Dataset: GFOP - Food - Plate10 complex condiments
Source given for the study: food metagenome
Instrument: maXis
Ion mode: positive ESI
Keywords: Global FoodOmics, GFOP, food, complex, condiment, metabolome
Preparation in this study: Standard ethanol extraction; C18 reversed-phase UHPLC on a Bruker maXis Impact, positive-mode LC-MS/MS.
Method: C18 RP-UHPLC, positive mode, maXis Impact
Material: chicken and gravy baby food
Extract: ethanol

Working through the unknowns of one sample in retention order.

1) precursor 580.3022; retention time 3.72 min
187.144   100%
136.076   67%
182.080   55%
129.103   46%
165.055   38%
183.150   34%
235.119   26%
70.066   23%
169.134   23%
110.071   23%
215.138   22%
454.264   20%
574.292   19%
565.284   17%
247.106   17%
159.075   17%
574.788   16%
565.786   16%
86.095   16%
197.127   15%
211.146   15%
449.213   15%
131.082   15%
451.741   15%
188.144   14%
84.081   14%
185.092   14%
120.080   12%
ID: Low-mass fragments fit 86.095 C5H12N+, 84.081 C5H10N+, 70.066 C4H8N+. Often a marker: 86.095 (leucine or isoleucine immonium), 70.066 (proline immonium); isomers are possible.

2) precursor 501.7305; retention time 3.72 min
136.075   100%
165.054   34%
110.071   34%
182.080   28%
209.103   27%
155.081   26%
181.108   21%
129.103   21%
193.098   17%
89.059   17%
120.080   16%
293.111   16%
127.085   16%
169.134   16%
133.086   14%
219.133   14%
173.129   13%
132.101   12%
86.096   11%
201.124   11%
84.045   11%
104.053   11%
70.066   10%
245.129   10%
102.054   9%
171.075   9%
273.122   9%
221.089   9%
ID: Low-mass fragments fit 102.054 C4H8NO2+, 89.059 C4H9O2+, 86.096 C5H12N+, 84.045 C4H6NO+, 70.066 C4H8N+. Often a marker: 89.059 (polyethylene glycol unit); isomers are possible.

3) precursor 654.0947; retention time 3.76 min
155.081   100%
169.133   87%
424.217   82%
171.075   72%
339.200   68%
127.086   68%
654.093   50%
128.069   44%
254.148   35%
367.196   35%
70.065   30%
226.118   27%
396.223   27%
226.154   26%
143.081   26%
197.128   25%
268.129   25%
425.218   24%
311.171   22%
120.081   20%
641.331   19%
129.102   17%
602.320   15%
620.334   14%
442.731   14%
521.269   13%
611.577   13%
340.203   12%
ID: Low-mass fragments fit 120.081 C8H10N+, 70.065 C4H8N+. Often a marker: 120.081 (phenylalanine immonium), 70.065 (proline immonium); isomers are possible.
